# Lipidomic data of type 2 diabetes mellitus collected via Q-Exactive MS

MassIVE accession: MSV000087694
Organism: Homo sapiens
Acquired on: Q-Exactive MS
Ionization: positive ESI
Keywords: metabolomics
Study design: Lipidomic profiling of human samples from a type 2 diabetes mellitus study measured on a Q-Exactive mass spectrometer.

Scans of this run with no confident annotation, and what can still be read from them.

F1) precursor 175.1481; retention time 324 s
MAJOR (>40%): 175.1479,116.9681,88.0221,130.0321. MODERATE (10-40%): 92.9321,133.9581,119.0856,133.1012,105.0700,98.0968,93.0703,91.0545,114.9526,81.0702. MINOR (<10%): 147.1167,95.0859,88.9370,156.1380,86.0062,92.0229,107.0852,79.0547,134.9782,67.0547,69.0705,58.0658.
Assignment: Ion formula probably C13H19+. May be an in-source fragment. Much of the strong signal is not assigned to this ion.

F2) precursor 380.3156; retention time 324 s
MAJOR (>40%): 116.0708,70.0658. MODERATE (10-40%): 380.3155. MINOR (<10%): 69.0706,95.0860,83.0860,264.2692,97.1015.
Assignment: A weak lead: FA 18:2 amide of valine, C23H41NO3, [M+H]+. Confidence 0.59.
Peak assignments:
- 70.0658 C4H8N+
- 116.0708 C5H10NO2+
- 380.3155 C23H42NO3+ precursor

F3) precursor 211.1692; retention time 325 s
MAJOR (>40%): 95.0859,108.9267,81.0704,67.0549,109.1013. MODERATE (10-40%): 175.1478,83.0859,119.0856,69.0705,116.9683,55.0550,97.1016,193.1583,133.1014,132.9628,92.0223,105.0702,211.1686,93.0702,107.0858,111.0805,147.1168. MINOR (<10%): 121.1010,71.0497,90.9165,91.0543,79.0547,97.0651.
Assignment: Likely the lipid FA 13:1;O (C13H24O3, [M+H-H2O]+). Confidence 0.72.
Peak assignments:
- 55.0550 C4H7+
- 67.0549 C5H7+
- 69.0705 C5H9+
- 71.0497 C4H7O+
- 79.0547 C6H7+
- 81.0704 C6H9+
- 83.0859 C6H11+
- 91.0543 C7H7+
- 93.0702 C7H9+
- 95.0859 C7H11+
- 97.0651 C6H9O+
- 97.1016 C7H13+
- 105.0702 C8H9+
- 107.0858 C8H11+
- 109.1013 C8H13+
- 111.0805 C7H11O+
- 121.1010 C9H13+ loss of C4H10O2
- 133.1014 C10H13+ loss of C3H10O2
- 147.1168 C11H15+ loss of C2H8O2
- 175.1478 C13H19+ loss of 2 H2O
- 193.1583 C13H21O+ loss of H2O
- 211.1686 C13H23O2+ precursor

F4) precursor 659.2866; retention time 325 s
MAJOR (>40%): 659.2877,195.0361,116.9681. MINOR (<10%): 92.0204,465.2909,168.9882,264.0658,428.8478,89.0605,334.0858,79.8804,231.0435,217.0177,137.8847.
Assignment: [M+Na]+ of C33H50O8P2; best candidate, uncertain: CC(C)(C)c1ccc(OP2(=O)OCC3(CO2)COP(=O)(Oc2ccc(C(C)(C)C)cc2C(C)(C)C)OC3)c(C(C)(C)C)c1. This ion alone may not settle the call. Confidence 0.56.

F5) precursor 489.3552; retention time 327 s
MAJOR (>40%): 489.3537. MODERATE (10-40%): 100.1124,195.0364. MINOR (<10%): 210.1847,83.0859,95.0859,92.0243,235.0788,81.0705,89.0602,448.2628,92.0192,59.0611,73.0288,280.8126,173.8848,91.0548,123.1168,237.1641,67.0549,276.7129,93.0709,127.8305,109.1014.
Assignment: Composition C28H50NaO5+; not identified further. This ion alone may not settle the call.

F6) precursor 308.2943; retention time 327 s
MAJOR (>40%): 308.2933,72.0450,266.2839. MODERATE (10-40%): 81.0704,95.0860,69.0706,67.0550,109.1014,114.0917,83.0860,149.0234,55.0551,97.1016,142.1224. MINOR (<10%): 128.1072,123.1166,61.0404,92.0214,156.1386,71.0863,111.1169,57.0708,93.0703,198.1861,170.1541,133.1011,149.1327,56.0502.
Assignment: Losses from the precursor: C2H2O to 266.2839. Small ions: 156.1386 C9H18NO+, 128.1072 C7H14NO+, 114.0917 C6H12NO+, 111.1169 C8H15+, 109.1014 C8H13+, 97.1016 C7H13+, 95.0860 C7H11+, 83.0860 C6H11+, 81.0704 C6H9+, 72.0450 C3H6NO+, 71.0863 C5H11+, 69.0706 C5H9+. Formula: undetermined. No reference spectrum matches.

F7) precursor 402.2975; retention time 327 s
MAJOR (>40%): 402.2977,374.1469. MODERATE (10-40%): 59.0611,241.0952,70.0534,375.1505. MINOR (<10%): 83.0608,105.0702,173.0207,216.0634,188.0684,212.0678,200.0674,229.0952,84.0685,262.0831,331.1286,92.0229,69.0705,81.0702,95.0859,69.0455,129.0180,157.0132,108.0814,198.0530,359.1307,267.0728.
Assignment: Composition C23H41NNaO3+; not identified further. This ion alone may not settle the call. Much of the strong signal is not assigned to this ion.

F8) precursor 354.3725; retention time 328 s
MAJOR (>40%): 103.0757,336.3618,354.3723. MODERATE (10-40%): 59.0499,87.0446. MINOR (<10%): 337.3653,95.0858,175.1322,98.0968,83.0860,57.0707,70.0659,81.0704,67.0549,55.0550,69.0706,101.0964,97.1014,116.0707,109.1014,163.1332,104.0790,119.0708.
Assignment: Ion formula probably C23H48NO+.

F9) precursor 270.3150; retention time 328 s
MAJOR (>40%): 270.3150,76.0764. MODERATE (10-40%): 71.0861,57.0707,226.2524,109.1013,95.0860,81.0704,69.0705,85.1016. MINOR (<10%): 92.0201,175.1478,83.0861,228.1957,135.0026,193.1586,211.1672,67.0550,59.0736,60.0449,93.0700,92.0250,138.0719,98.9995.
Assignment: Composition C18H40N+; not identified further.

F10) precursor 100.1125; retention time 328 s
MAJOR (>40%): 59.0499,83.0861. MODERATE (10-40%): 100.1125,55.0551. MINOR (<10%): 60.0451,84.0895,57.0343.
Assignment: Composition C6H14N+; not identified further. Confidence 0.97.
Peak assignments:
- 55.0551 C4H7+ loss of C2H7N
- 83.0861 C6H11+ loss of NH3
- 100.1125 C6H14N+ precursor

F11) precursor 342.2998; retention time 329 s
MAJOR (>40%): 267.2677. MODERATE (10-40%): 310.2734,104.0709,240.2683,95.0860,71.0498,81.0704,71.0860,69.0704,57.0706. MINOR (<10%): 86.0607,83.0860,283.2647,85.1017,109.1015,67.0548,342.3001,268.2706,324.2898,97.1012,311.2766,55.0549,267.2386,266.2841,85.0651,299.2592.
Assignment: Composition C20H40NO3+; not identified further.

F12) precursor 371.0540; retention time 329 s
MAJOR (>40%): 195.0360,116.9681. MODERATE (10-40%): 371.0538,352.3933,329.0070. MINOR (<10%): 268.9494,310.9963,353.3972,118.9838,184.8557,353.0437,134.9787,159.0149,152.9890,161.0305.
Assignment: Reads as metal adduct ion. Confidence 0.78.

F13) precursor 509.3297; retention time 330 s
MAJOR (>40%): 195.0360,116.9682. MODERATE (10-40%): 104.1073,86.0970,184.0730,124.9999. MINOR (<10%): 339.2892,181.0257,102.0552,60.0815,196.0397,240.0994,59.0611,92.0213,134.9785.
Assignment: Small ions: 104.1073 C5H14NO+, 86.0970 C5H12N+. Commonly read as 104.1073 (choline), though other structures fit. Formula: undetermined. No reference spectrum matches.

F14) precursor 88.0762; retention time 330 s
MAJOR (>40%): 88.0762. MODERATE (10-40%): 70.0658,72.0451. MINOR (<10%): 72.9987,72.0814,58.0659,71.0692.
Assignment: Likely formula C4H9NO ([M+H]+, ion C4H10NO+). Confidence 0.83.
Peak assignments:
- 70.0658 C4H8N+ loss of H2O
- 72.0451 C3H6NO+ loss of CH4
- 88.0762 C4H10NO+ precursor

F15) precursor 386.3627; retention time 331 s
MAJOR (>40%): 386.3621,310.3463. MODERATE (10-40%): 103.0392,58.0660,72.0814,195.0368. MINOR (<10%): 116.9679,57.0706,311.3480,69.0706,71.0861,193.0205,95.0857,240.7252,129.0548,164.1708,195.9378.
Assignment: Likely formula C23H47NO3 ([M+H]+, ion C23H48NO3+).

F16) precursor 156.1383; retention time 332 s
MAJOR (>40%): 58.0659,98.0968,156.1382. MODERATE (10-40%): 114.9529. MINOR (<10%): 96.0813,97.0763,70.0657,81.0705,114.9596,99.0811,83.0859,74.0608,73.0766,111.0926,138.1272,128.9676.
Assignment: [M+H]+ of C9H17NO; best candidate, uncertain: Triacetonamine, CC1(C)CC(=O)CC(C)(C)N1. Confidence 0.66.
Structure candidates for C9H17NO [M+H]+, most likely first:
- Triacetonamine, CC1(C)CC(=O)CC(C)(C)N1 (0.66)
- something else (0.34)
Peak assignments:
- 58.0659 C3H8N+ loss of C6H10O
- 70.0657 C4H8N+ loss of C5H10O
- 96.0813 C6H10N+ loss of C3H8O
- 98.0968 C6H12N+ loss of C3H6O
- 156.1382 C9H18NO+ precursor

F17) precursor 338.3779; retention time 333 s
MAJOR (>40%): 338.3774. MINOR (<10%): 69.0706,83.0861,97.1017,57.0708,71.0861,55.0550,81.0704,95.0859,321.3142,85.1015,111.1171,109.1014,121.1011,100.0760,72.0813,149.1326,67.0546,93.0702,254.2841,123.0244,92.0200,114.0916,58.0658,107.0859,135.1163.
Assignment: Likely formula C23H47N ([M+H]+, ion C23H48N+). Confidence 0.83.
Structure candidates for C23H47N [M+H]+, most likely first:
- tricos-14-en-1-amine, CCCCCCCCC=CCCCCCCCCCCCCCN (0.30)
- 2-heptadecyl-6-methylpiperidine, CCCCCCCCCCCCCCCCCC1CCCC(C)N1 (0.04)
- something else (0.66)
Peak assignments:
- 55.0550 C4H7+
- 57.0708 C4H9+
- 58.0658 C3H8N+
- 67.0546 C5H7+
- 69.0706 C5H9+
- 71.0861 C5H11+
- 72.0813 C4H10N+
- 81.0704 C6H9+
- 83.0861 C6H11+
- 85.1015 C6H13+
- 95.0859 C7H11+
- 97.1017 C7H13+
- 109.1014 C8H13+
- 111.1171 C8H15+
- 254.2841 C17H36N+ loss of C6H12
- 338.3774 C23H48N+ precursor

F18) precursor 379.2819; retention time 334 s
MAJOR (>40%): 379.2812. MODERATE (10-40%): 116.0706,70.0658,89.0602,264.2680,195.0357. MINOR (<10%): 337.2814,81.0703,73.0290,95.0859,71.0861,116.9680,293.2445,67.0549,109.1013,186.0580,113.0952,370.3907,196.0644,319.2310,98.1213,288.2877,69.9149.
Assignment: Small ions: 116.0706 C5H10NO2+, 109.1013 C8H13+, 95.0859 C7H11+, 89.0602 C4H9O2+, 81.0703 C6H9+, 73.0290 C3H5O2+, 71.0861 C5H11+, 70.0658 C4H8N+, 67.0549 C5H7+. Commonly read as 89.0602 (polyethylene glycol unit), 70.0658 (proline immonium), though other structures fit. Formula: undetermined. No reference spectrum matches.

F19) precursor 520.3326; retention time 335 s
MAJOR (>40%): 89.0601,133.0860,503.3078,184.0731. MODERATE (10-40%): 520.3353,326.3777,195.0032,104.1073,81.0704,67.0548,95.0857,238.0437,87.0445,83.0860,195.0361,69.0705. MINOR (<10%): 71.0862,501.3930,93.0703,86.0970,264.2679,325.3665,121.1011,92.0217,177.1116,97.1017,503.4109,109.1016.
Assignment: Losses from the precursor: NH3 to 503.3078. Small ions: 133.0860 C6H13O3+, 121.1011 C9H13+, 109.1016 C8H13+, 104.1073 C5H14NO+, 97.1017 C7H13+, 95.0857 C7H11+, 93.0703 C7H9+, 89.0601 C4H9O2+, 87.0445 C4H7O2+, 86.0970 C5H12N+, 83.0860 C6H11+, 81.0704 C6H9+, 71.0862 C5H11+, 69.0705 C5H9+, 67.0548 C5H7+. Commonly read as 133.0860 (polyethylene glycol unit), 104.1073 (choline), 89.0601 (polyethylene glycol unit), though other structures fit. Formula: undetermined. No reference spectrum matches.
